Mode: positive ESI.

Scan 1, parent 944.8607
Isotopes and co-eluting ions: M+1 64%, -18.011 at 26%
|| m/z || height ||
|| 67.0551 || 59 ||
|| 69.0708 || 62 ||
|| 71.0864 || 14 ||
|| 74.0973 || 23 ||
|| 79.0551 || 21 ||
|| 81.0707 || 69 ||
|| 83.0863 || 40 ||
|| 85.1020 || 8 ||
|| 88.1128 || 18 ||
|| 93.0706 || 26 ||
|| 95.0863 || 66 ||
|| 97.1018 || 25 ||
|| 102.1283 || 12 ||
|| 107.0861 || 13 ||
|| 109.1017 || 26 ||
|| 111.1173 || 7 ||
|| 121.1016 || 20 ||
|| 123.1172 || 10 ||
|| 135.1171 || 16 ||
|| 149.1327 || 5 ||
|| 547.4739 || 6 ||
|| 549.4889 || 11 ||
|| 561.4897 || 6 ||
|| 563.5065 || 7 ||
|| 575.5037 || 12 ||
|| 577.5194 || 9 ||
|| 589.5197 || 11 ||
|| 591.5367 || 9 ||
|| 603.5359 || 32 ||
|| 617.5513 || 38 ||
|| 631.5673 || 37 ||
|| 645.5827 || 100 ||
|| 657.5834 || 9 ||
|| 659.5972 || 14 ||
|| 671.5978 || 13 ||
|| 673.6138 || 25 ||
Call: Best ion formula, uncertain: C60H114NO6+. (p = 0.80). It comes off at 11.5 min. Collision energy 40.
Annotated peaks: 657.5834 C43H77O4+; 591.5367 C38H71O4+; 563.5065 C36H67O4+; 561.4897 C36H65O4+; 547.4739 C35H63O4+; 149.1327 C11H17+; 135.1171 C10H15+; 123.1172 C9H15+; 121.1016 C9H13+; 111.1173 C8H15+; 109.1017 C8H13+; 107.0861 C8H11+; 97.1018 C7H13+; 95.0863 C7H11+; 93.0706 C7H9+; 85.1020 C6H13+; 83.0863 C6H11+; 81.0707 C6H9+; 79.0551 C6H7+; 71.0864 C5H11+; 69.0708 C5H9+; 67.0551 C5H7+

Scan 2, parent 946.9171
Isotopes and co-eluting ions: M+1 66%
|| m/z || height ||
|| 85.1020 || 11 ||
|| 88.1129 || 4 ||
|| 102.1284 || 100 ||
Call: Small ions: 102.1284 C6H16N+, 85.1020 C6H13+. It comes off at 11.4 min. Collision energy 40.

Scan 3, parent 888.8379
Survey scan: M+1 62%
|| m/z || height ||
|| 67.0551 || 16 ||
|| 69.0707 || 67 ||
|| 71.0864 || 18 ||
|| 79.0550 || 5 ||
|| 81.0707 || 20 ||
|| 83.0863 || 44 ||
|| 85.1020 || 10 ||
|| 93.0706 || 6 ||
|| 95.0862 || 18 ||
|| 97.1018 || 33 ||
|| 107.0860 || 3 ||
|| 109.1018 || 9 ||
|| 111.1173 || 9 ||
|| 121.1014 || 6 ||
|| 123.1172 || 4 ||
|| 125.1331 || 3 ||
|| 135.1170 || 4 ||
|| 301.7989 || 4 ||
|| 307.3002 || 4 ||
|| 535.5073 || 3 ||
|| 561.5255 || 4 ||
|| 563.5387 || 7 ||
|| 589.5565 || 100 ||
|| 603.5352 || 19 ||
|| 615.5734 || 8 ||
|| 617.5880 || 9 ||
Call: Composition C57H110NO5+; not identified further. (p = 0.99). It comes off at 11.5 min. Collision energy 40.
Annotated peaks: 615.5734 C41H75O3+; 121.1014 C9H13+; 111.1173 C8H15+; 109.1018 C8H13+; 97.1018 C7H13+; 95.0862 C7H11+; 93.0706 C7H9+; 85.1020 C6H13+; 83.0863 C6H11+; 81.0707 C6H9+; 79.0550 C6H7+; 71.0864 C5H11+; 69.0707 C5H9+; 67.0551 C5H7+

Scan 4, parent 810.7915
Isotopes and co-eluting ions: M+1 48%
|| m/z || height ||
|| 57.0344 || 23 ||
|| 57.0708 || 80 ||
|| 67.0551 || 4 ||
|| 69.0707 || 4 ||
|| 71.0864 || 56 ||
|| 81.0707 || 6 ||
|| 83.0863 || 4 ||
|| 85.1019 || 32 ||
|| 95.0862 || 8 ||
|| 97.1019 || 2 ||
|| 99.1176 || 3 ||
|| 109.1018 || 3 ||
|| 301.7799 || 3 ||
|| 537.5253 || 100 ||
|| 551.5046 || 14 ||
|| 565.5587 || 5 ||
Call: Composition C51H104NO5+; not identified further. (p = 0.90). It comes off at 11.4 min. Collision energy 40.
Annotated peaks: 565.5587 C37H73O3+; 95.0862 C7H11+; 85.1019 C6H13+; 81.0707 C6H9+; 71.0864 C5H11+; 67.0551 C5H7+; 57.0708 C4H9+; 57.0344 C3H5O+

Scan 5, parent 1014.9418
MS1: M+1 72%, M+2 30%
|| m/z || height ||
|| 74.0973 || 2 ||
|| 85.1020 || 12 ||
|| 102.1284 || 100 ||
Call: Best ion formula, uncertain: C65H124NO6+. (p = 0.51). It comes off at 11.4 min. Collision energy 40.
Annotated peaks: 85.1020 C6H13+

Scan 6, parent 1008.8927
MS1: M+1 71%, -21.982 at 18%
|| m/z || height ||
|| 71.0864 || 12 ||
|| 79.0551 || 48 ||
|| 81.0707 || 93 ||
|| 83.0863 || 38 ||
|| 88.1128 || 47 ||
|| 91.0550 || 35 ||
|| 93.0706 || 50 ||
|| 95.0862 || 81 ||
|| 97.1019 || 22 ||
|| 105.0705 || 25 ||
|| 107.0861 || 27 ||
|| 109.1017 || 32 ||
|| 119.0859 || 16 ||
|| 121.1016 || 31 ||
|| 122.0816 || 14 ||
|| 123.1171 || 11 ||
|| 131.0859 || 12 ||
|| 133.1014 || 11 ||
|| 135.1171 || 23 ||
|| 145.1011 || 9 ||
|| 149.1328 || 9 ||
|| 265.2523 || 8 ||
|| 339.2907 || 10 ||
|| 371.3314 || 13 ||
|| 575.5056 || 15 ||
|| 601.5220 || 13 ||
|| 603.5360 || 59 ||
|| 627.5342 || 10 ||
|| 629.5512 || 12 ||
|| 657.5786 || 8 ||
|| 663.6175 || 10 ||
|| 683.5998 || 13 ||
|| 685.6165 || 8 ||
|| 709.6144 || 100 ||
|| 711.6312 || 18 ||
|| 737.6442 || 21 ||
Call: Composition C65H118NO6+; not identified further. Likely class: Glycerolipids. (p = 0.99). It comes off at 11.4 min. Collision energy 40.
Annotated peaks: 711.6312 C47H83O4+; 685.6165 C45H81O4+; 683.5998 C45H79O4+; 601.5220 C39H69O4+; 575.5056 C37H67O4+; 339.2907 C21H39O3+; 149.1328 C11H17+; 145.1011 C11H13+; 135.1171 C10H15+; 133.1014 C10H13+; 131.0859 C10H11+; 123.1171 C9H15+; 121.1016 C9H13+; 119.0859 C9H11+; 109.1017 C8H13+; 107.0861 C8H11+; 105.0705 C8H9+; 97.1019 C7H13+; 95.0862 C7H11+; 93.0706 C7H9+; 91.0550 C7H7+; 83.0863 C6H11+; 81.0707 C6H9+; 79.0551 C6H7+; 71.0864 C5H11+

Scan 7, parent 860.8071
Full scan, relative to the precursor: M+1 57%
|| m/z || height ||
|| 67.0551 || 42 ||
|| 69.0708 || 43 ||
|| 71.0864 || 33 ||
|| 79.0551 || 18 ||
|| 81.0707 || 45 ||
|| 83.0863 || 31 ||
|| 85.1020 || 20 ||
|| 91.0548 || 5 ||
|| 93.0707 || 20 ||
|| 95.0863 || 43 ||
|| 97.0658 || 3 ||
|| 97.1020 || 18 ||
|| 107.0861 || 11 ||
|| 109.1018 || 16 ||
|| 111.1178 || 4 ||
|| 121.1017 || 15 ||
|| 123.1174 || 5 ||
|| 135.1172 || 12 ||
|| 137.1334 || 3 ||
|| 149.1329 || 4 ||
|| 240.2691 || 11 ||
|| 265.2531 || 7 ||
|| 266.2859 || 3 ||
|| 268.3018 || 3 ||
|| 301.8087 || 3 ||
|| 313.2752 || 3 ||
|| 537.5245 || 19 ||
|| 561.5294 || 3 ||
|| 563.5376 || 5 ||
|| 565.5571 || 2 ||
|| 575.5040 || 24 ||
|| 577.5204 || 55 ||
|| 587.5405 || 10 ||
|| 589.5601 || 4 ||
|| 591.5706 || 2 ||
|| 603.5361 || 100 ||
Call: Best ion formula, uncertain: C55H106NO5+. (p = 0.82). It comes off at 11.4 min. Collision energy 40.
Annotated peaks: 589.5601 C39H73O3+; 577.5204 C37H69O4+; 240.2691 C16H34N+; 149.1329 C11H17+; 135.1172 C10H15+; 123.1174 C9H15+; 121.1017 C9H13+; 109.1018 C8H13+; 107.0861 C8H11+; 97.1020 C7H13+; 95.0863 C7H11+; 93.0707 C7H9+; 91.0548 C7H7+; 85.1020 C6H13+; 83.0863 C6H11+; 81.0707 C6H9+; 79.0551 C6H7+; 71.0864 C5H11+; 69.0708 C5H9+; 67.0551 C5H7+

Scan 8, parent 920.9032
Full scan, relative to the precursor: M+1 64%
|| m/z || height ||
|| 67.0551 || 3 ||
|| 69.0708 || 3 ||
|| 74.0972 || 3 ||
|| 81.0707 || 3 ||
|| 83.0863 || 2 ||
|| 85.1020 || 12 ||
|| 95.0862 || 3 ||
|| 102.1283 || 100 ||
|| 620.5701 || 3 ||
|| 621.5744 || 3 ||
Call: Small ions: 102.1283 C6H16N+, 85.1020 C6H13+. It comes off at 11.4 min. Collision energy 40.

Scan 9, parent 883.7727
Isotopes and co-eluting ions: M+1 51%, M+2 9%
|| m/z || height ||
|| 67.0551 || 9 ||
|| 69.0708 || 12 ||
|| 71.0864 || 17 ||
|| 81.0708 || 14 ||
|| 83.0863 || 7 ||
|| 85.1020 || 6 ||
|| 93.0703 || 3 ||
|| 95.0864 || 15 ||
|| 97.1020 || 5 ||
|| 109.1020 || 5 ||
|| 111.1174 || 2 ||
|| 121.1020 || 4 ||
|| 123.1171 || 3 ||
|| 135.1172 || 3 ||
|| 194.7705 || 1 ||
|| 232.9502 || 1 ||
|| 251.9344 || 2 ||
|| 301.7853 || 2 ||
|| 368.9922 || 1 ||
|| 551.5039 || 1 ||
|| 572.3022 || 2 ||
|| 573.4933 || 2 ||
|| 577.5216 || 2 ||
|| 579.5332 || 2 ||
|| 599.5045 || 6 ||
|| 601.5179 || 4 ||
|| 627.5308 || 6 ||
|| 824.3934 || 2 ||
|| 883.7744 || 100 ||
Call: C55H104NaO6+; most likely C55H104O6 as [M+Na]+. No structure assigned. Likely class: Glycerolipids. (p = 0.85). It comes off at 11.4 min. Collision energy 40.
Annotated peaks: 883.7744 C55H104NaO6+ (precursor); 599.5045 C37H68NaO4+; 551.5039 C33H68NaO4+; 135.1172 C10H15+; 123.1171 C9H15+; 121.1020 C9H13+; 111.1174 C8H15+; 109.1020 C8H13+; 97.1020 C7H13+; 95.0864 C7H11+; 93.0703 C7H9+; 85.1020 C6H13+; 83.0863 C6H11+; 81.0708 C6H9+; 71.0864 C5H11+; 69.0708 C5H9+; 67.0551 C5H7+

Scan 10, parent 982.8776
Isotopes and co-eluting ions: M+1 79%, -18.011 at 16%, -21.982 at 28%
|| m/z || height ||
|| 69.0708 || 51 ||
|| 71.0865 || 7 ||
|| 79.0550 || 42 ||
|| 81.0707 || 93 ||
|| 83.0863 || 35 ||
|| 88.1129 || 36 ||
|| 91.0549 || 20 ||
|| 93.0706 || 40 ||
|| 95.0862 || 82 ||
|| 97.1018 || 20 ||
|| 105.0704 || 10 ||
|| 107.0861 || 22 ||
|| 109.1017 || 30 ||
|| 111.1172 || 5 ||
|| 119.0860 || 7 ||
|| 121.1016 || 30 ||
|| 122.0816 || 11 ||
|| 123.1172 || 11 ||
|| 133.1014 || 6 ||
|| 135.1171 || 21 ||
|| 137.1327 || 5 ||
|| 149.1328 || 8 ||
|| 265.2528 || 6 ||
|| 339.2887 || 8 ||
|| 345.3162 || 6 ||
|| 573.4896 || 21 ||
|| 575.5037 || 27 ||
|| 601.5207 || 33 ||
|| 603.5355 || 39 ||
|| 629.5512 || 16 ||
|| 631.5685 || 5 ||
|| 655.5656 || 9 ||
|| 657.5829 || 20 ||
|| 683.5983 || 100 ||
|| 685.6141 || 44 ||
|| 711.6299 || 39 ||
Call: Best ion formula, uncertain: C61H117NNaO6+. Another ion of the same compound would help confirm this. (p = 0.89). It comes off at 11.4 min. Collision energy 40.
Annotated peaks: 711.6299 C45H84NaO4+; 685.6141 C43H82NaO4+; 683.5983 C43H80NaO4+; 657.5829 C41H78NaO4+; 655.5656 C41H76NaO4+; 629.5512 C39H74NaO4+; 603.5355 C37H72NaO4+; 575.5037 C35H68NaO4+; 345.3162 C24H41O+; 339.2887 C19H40NaO3+; 149.1328 C11H17+; 137.1327 C10H17+; 135.1171 C10H15+; 133.1014 C10H13+; 123.1172 C9H15+; 122.0816 C4H12NO3+; 121.1016 C9H13+; 119.0860 C9H11+; 111.1172 C8H15+; 109.1017 C8H13+; 107.0861 C8H11+; 105.0704 C8H9+; 97.1018 C7H13+; 95.0862 C7H11+; 93.0706 C7H9+; 91.0549 C7H7+; 88.1129 C5H14N+; 83.0863 C6H11+; 81.0707 C6H9+; 79.0550 C6H7+; 71.0865 C5H11+; 69.0708 C5H9+

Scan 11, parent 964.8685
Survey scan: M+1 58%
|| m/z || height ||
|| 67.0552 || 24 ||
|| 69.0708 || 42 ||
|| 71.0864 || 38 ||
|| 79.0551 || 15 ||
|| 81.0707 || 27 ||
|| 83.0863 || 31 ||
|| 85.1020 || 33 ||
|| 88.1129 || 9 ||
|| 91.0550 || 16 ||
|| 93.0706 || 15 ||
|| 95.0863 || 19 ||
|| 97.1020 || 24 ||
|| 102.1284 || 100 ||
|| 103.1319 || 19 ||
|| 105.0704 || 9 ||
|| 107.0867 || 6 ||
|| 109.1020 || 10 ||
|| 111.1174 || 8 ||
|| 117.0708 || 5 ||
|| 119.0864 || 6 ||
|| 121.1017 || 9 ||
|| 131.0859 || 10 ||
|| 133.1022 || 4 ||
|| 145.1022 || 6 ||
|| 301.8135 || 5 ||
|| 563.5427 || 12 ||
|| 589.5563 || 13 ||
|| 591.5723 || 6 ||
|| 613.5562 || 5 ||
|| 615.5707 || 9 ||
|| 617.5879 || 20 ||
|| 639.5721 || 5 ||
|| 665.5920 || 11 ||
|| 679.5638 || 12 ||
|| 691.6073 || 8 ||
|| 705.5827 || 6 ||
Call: Best ion formula, uncertain: C63H114NO5+. (p = 0.61). It comes off at 11.4 min. Collision energy 40.
Annotated peaks: 691.6073 C47H79O3+; 665.5920 C45H77O3+; 563.5427 C37H71O3+; 145.1022 C11H13+; 133.1022 C10H13+; 131.0859 C10H11+; 121.1017 C9H13+; 119.0864 C9H11+; 117.0708 C9H9+; 111.1174 C8H15+; 109.1020 C8H13+; 107.0867 C8H11+; 105.0704 C8H9+; 97.1020 C7H13+; 95.0863 C7H11+; 93.0706 C7H9+; 91.0550 C7H7+; 85.1020 C6H13+; 83.0863 C6H11+; 81.0707 C6H9+; 79.0551 C6H7+; 71.0864 C5H11+; 69.0708 C5H9+; 67.0552 C5H7+

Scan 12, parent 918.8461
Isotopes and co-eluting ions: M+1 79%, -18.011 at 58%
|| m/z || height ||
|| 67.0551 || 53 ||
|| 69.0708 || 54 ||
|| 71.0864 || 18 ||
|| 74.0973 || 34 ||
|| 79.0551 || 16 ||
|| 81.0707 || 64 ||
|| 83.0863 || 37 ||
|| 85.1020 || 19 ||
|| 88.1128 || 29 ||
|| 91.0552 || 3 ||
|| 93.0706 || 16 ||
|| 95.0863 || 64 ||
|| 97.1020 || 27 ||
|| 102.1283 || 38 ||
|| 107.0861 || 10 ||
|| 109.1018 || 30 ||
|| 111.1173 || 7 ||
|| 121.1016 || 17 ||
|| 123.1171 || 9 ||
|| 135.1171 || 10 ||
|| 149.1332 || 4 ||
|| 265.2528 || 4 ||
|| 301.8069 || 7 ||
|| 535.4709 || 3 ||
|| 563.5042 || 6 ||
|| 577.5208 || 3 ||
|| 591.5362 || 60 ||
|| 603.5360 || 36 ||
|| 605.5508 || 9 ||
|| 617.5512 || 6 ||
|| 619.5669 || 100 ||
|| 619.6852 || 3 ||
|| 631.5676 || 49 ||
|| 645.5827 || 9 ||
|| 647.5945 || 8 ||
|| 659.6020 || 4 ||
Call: Composition C58H112NO6+; not identified further. (p = 0.98). It comes off at 11.4 min. Collision energy 40.
Annotated peaks: 659.6020 C43H79O4+; 631.5676 C41H75O4+; 591.5362 C38H71O4+; 149.1332 C11H17+; 135.1171 C10H15+; 123.1171 C9H15+; 121.1016 C9H13+; 111.1173 C8H15+; 109.1018 C8H13+; 107.0861 C8H11+; 97.1020 C7H13+; 95.0863 C7H11+; 93.0706 C7H9+; 85.1020 C6H13+; 83.0863 C6H11+; 81.0707 C6H9+; 79.0551 C6H7+; 71.0864 C5H11+; 69.0708 C5H9+; 67.0551 C5H7+

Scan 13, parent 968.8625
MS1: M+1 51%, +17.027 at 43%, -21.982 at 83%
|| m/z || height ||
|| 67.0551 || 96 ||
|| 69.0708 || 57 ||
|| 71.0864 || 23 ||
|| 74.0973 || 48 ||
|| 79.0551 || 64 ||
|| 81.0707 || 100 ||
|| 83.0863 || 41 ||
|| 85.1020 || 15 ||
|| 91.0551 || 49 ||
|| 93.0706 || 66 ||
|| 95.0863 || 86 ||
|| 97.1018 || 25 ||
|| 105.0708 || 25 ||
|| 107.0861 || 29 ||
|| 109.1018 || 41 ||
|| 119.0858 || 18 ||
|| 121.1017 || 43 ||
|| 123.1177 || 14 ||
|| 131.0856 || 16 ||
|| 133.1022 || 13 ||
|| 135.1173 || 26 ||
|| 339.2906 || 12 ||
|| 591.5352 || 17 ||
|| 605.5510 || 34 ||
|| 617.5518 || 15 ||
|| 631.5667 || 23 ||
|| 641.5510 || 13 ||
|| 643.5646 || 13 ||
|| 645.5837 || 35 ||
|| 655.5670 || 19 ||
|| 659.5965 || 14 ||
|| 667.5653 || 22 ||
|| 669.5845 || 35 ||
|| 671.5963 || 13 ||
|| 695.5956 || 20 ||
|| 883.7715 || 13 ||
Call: Best ion formula, uncertain: C60H115NNaO6+. Another ion of the same compound would help confirm this. (p = 0.81). It comes off at 11.4 min. Collision energy 40.
Annotated peaks: 669.5845 C42H78NaO4+; 667.5653 C42H76NaO4+; 659.5965 C41H80NaO4+; 655.5670 C41H76NaO4+; 641.5510 C40H74NaO4+; 631.5667 C39H76NaO4+; 605.5510 C37H74NaO4+; 591.5352 C36H72NaO4+; 339.2906 C21H39O3+; 135.1173 C10H15+; 133.1022 C10H13+; 131.0856 C10H11+; 123.1177 C9H15+; 121.1017 C9H13+; 119.0858 C9H11+; 109.1018 C8H13+; 107.0861 C8H11+; 105.0708 C8H9+; 97.1018 C7H13+; 95.0863 C7H11+; 93.0706 C7H9+; 91.0551 C7H7+; 85.1020 C6H13+; 83.0863 C6H11+; 81.0707 C6H9+; 79.0551 C6H7+; 74.0973 C4H12N+; 71.0864 C5H11+; 69.0708 C5H9+; 67.0551 C5H7+

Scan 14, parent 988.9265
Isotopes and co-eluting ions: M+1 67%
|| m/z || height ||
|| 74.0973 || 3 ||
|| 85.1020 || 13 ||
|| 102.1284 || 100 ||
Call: Best ion formula, uncertain: C63H122NO6+. (p = 0.84). It comes off at 11.4 min. Collision energy 40.
Annotated peaks: 85.1020 C6H13+

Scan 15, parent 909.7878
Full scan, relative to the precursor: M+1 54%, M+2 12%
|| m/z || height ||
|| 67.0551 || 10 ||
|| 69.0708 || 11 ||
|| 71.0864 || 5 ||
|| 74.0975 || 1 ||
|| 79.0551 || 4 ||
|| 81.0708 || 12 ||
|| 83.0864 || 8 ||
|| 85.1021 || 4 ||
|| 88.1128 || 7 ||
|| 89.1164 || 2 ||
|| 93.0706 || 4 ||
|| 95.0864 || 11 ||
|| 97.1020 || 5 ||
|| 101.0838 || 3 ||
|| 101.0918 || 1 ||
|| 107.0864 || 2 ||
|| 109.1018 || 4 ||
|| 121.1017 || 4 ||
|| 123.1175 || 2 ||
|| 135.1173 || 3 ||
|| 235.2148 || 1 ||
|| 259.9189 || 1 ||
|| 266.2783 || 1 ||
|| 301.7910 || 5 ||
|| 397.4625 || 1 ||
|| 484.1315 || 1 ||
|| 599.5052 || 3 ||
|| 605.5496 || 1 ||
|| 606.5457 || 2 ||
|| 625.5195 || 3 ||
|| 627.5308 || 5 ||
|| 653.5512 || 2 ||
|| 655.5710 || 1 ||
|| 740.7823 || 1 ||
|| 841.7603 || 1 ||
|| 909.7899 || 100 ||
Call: C57H106NaO6+; most likely C57H106O6 as [M+Na]+. No structure assigned. (p = 0.90). It comes off at 11.4 min. Collision energy 40.
Annotated peaks: 909.7899 C57H106NaO6+ (precursor); 655.5710 C43H75O4+; 653.5512 C41H74NaO4+; 625.5195 C39H70NaO4+; 605.5496 C37H74NaO4+; 135.1173 C10H15+; 123.1175 C9H15+; 121.1017 C9H13+; 109.1018 C8H13+; 107.0864 C8H11+; 97.1020 C7H13+; 95.0864 C7H11+; 93.0706 C7H9+; 85.1021 C6H13+; 83.0864 C6H11+; 81.0708 C6H9+; 79.0551 C6H7+; 71.0864 C5H11+; 69.0708 C5H9+; 67.0551 C5H7+

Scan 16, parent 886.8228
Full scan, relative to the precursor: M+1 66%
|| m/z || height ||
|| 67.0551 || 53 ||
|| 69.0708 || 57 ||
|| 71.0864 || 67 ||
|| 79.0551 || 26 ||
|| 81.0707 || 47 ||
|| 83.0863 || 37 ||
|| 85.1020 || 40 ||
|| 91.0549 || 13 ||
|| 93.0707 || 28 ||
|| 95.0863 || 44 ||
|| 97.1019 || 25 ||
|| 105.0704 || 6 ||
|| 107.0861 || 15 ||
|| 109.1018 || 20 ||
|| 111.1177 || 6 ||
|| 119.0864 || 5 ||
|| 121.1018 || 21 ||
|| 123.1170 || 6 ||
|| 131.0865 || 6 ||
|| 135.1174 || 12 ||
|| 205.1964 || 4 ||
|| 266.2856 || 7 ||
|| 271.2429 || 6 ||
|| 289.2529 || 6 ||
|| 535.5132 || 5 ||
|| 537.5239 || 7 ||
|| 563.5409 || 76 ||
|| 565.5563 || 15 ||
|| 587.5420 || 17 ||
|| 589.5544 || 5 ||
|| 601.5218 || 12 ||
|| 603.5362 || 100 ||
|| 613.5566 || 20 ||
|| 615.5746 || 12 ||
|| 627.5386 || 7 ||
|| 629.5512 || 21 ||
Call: Best ion formula, uncertain: C57H108NO5+. It comes off at 11.4 min. Collision energy 40.
Annotated peaks: 615.5746 C41H75O3+; 603.5362 C39H71O4+; 601.5218 C39H69O4+; 587.5420 C39H71O3+; 535.5132 C35H67O3+; 271.2429 C20H31+; 266.2856 C18H36N+; 205.1964 C15H25+; 135.1174 C10H15+; 131.0865 C10H11+; 123.1170 C9H15+; 121.1018 C9H13+; 119.0864 C9H11+; 111.1177 C8H15+; 109.1018 C8H13+; 107.0861 C8H11+; 105.0704 C8H9+; 97.1019 C7H13+; 95.0863 C7H11+; 93.0707 C7H9+; 91.0549 C7H7+; 85.1020 C6H13+; 83.0863 C6H11+; 81.0707 C6H9+; 79.0551 C6H7+; 71.0864 C5H11+; 69.0708 C5H9+; 67.0551 C5H7+

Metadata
Source: Homo sapiens
Mass spectrometer: Thermo Q Exactive HF hybrid Orbitrap
This injection: material: A549 cells; treatment: mock infection (DMEM only); time: 4 days; strain: A549
Dataset: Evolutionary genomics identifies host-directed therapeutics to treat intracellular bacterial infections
